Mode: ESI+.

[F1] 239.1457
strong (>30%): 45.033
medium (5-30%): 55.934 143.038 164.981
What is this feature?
Likely formula C10H22O6 ([M+H]+, ion C10H23O6+). This scan alone may not settle the call. Retention 22.2 min. Energy setting: 20.
Ranked candidates for C10H22O6 [M+H]+: pentaethylene glycol, OCCOCCOCCOCCOCCO (27%); none of these (73%)
Fragment ions: 45.033: C2H5O+ (C8H18O5 lost)

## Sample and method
Source: Homo sapiens
Acquired on: Bruker TIMS tof MS
Study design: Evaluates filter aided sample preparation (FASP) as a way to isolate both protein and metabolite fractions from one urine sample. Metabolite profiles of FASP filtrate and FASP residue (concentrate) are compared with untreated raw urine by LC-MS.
Extract: untreated raw urine
Material: urine
Run details: factor: Metabolite peak Area; sample source: Urine
Title: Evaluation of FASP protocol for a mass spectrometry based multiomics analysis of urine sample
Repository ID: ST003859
